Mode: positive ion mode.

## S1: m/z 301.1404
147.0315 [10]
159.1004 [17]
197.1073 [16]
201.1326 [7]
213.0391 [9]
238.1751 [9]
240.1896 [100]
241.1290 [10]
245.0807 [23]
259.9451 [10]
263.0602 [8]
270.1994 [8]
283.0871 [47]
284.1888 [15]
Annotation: Tentative composition C16H22NaO4+. RT = 1208 s

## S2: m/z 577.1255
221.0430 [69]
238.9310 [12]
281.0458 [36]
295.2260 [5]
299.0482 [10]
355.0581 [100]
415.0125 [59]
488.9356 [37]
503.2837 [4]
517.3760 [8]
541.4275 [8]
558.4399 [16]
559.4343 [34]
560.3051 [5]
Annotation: Reads as siloxane background ion. This scan alone may not settle the call. Estimated probability 0.93. RT = 1212 s

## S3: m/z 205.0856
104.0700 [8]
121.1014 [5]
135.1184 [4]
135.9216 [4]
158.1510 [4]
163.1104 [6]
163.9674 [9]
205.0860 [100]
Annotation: Tentative composition C12H13O3+. This scan alone may not settle the call. RT = 1177 s

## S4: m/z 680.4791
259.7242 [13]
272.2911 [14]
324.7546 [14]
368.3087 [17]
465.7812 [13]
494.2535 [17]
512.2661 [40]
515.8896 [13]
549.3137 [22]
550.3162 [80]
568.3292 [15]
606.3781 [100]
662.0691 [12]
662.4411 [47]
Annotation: Composition C42H67NO4P+; not identified further. Another ion of the same compound would help confirm this. RT = 1265 s

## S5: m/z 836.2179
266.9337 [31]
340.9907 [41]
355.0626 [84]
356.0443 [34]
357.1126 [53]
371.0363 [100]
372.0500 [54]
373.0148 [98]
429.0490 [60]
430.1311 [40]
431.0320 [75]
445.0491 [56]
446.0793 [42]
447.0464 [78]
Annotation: Reads as siloxane background ion. This scan alone may not settle the call. Estimated probability 0.93. RT = 1165 s

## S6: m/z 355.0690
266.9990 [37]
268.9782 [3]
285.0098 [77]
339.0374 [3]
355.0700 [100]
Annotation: Reads as siloxane background ion. Estimated probability 0.95. RT = 1220 s

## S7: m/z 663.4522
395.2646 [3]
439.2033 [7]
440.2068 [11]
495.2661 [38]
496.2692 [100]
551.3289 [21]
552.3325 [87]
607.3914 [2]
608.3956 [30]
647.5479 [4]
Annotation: Likely Tris(2,4-di-tert-butylphenyl)phosphate, CC(C)(C)c1ccc(OP(=O)(Oc2ccc(C(C)(C)C)cc2C(C)(C)C)Oc2ccc(C(C)(C)C)cc2C(C)(C)C)c(C(C)(C)C)c1 (C42H63O4P, [M+H]+). Likely class: Organic phosphoric acids and derivatives. Estimated probability 0.82. RT = 1276 s.
Peaks: 439.2033: C26H32O4P+; 495.2661: C30H40O4P+; 551.3289: C34H48O4P+; 552.3325: C34H49O4P+•; 608.3956: C38H57O4P+•
Ranked candidates for C42H63O4P [M+H]+: 0.82 Tris(2,4-di-tert-butylphenyl)phosphate, CC(C)(C)c1ccc(OP(=O)(Oc2ccc(C(C)(C)C)cc2C(C)(C)C)Oc2ccc(C(C)(C)C)cc2C(C)(C)C)c(C(C)(C)C)c1; 0.18 none of these

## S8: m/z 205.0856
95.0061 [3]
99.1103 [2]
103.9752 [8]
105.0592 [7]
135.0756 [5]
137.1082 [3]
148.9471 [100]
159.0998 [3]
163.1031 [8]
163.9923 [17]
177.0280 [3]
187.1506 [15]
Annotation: Tentative composition C12H13O3+. This scan alone may not settle the call. Some main peaks are unassigned, so the spectrum may be mixed. RT = 1177 s

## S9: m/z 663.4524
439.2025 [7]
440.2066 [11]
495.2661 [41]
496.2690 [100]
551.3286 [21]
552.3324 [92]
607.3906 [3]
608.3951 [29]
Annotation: Likely Tris(2,4-di-tert-butylphenyl)phosphate, CC(C)(C)c1ccc(OP(=O)(Oc2ccc(C(C)(C)C)cc2C(C)(C)C)Oc2ccc(C(C)(C)C)cc2C(C)(C)C)c(C(C)(C)C)c1 (C42H63O4P, [M+H]+). Likely class: Organic phosphoric acids and derivatives. Estimated probability 0.82. RT = 1267 s.
Peaks: 439.2025: C26H32O4P+; 495.2661: C30H40O4P+; 551.3286: C34H48O4P+; 552.3324: C34H49O4P+•; 608.3951: C38H57O4P+•
Ranked candidates for C42H63O4P [M+H]+: 0.82 Tris(2,4-di-tert-butylphenyl)phosphate, CC(C)(C)c1ccc(OP(=O)(Oc2ccc(C(C)(C)C)cc2C(C)(C)C)Oc2ccc(C(C)(C)C)cc2C(C)(C)C)c(C(C)(C)C)c1; 0.18 none of these

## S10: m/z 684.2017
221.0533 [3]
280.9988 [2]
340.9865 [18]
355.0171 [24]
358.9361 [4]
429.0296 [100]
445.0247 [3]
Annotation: Reads as siloxane background ion. This scan alone may not settle the call. Estimated probability 0.93. RT = 1287 s

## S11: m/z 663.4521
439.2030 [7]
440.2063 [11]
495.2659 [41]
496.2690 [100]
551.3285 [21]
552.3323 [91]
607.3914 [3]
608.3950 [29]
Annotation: Likely Tris(2,4-di-tert-butylphenyl)phosphate, CC(C)(C)c1ccc(OP(=O)(Oc2ccc(C(C)(C)C)cc2C(C)(C)C)Oc2ccc(C(C)(C)C)cc2C(C)(C)C)c(C(C)(C)C)c1 (C42H63O4P, [M+H]+). Likely class: Organic phosphoric acids and derivatives. Estimated probability 0.82. RT = 1258 s.
Peaks: 439.2030: C26H32O4P+; 495.2659: C30H40O4P+; 551.3285: C34H48O4P+; 552.3323: C34H49O4P+•; 608.3950: C38H57O4P+•
Ranked candidates for C42H63O4P [M+H]+: 0.82 Tris(2,4-di-tert-butylphenyl)phosphate, CC(C)(C)c1ccc(OP(=O)(Oc2ccc(C(C)(C)C)cc2C(C)(C)C)Oc2ccc(C(C)(C)C)cc2C(C)(C)C)c(C(C)(C)C)c1; 0.18 none of these

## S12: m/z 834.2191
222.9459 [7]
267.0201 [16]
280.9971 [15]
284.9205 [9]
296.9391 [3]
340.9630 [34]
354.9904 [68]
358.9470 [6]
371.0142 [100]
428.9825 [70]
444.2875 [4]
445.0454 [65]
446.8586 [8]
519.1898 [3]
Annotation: Reads as siloxane background ion. This scan alone may not settle the call. Estimated probability 0.93. RT = 1164 s

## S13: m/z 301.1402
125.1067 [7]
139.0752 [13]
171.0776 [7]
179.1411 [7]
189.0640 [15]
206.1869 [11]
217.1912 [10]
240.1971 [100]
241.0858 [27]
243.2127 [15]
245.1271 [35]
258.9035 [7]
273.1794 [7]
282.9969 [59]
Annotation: Composition C16H22NaO4+; not identified further. Another ion of the same compound would help confirm this. Some main peaks are unassigned, so the spectrum may be mixed. RT = 1130 s

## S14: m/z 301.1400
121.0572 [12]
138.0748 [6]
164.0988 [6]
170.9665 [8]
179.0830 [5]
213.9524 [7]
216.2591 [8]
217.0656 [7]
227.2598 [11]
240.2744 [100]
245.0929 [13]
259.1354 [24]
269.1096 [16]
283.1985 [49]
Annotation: Composition C16H22NaO4+; not identified further. Another ion of the same compound would help confirm this. RT = 1239 s

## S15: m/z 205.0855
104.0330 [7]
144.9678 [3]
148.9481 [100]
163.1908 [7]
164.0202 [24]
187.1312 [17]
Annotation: Tentative composition C12H13O3+. This scan alone may not settle the call. Some main peaks are unassigned, so the spectrum may be mixed. RT = 1155 s

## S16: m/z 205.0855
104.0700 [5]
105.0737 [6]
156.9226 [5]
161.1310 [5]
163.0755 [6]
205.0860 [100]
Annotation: Ion C12H13O3+, likely [M+H]+ of C12H12O3; structure open. RT = 1154 s

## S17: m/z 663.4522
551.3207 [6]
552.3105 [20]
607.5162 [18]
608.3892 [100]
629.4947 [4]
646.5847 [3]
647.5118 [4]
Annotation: Composition C42H64O4P+; not identified further. This scan alone may not settle the call. Some main peaks are unassigned, so the spectrum may be mixed. RT = 1277 s

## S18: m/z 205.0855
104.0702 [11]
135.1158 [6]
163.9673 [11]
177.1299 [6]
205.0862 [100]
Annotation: Tentative composition C12H13O3+. This scan alone may not settle the call. RT = 1189 s

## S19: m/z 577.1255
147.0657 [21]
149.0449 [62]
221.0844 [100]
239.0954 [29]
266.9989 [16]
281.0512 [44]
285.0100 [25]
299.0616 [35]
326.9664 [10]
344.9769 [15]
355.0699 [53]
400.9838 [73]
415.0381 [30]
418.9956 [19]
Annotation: No annotation. RT = 1212 s

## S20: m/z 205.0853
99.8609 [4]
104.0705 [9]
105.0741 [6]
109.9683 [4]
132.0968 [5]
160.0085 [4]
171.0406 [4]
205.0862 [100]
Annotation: Tentative composition C12H13O3+. This scan alone may not settle the call. RT = 1143 s

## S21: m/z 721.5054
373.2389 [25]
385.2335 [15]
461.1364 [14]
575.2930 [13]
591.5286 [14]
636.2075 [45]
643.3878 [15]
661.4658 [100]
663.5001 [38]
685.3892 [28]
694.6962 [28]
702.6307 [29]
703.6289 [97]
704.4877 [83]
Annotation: Tentative composition C38H73O12+. This scan alone may not settle the call. RT = 1276 s

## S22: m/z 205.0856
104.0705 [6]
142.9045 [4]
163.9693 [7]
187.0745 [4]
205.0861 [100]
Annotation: Tentative composition C12H13O3+. This scan alone may not settle the call. RT = 1166 s

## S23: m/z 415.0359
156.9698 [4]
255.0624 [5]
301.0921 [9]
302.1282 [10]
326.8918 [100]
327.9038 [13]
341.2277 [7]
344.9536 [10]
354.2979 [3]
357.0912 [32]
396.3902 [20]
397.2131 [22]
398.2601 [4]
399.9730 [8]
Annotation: Reads as inorganic or metal-containing ion. This scan alone may not settle the call. Estimated probability 0.78. RT = 1116 s

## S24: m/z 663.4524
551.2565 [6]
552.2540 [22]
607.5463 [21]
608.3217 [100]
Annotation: Composition C42H64O4P+; not identified further. This scan alone may not settle the call. Some main peaks are unassigned, so the spectrum may be mixed. RT = 1268 s

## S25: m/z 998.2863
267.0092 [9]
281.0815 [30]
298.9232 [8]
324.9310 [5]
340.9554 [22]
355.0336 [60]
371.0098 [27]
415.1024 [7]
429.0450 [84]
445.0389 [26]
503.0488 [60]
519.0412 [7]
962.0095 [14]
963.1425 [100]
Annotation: Reads as siloxane background ion. This scan alone may not settle the call. Estimated probability 0.93. RT = 1133 s

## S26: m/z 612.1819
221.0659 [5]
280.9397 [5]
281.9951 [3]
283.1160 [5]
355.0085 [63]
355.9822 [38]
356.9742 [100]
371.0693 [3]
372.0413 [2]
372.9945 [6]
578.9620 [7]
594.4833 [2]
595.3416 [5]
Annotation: Reads as siloxane background ion. This scan alone may not settle the call. Estimated probability 0.93. RT = 1243 s

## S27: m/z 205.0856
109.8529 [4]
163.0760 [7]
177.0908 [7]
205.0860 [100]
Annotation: Ion C12H13O3+, likely [M+H]+ of C12H12O3; structure open. Estimated probability 0.75. RT = 1130 s.
Peaks: 163.0760: C10H11O2+; 177.0908: C11H13O2+; 205.0860: C12H13O3+ precursor
Ranked candidates: 0.09 7,8-dihydroxy-3,5,7-trimethyl-8H-isochromen-6-one, CC1=CC2=C(C)C(=O)C(C)(O)C(O)C2=CO1 as [M+H-H2O]+; 0.04 (4-methyl-2H-chromen-7-yl) acetate, CC(=O)Oc1ccc2c(c1)OCC=C2C as [M+H]+; 0.03 1-(5-methoxy-2-methyl-1-benzofuran-7-yl)ethanone, COc1cc(C(C)=O)c2oc(C)cc2c1 as [M+H]+; 0.84 none of these

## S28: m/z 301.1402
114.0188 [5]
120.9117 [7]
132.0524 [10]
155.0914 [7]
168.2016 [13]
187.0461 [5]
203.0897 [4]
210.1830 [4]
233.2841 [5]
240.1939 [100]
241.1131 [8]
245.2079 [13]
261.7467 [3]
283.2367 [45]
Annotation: Composition C16H22NaO4+; not identified further. Another ion of the same compound would help confirm this. RT = 1188 s

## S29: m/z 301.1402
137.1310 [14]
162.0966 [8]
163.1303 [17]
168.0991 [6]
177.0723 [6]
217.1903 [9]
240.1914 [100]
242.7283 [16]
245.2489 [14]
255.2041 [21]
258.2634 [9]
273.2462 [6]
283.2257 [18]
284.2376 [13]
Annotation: Composition C16H22NaO4+; not identified further. Another ion of the same compound would help confirm this. RT = 1154 s

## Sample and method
Instrument: LTQ Velos ETD
Run type: blank
Method: LC-MS/MS lipidomics positive mode
Dataset: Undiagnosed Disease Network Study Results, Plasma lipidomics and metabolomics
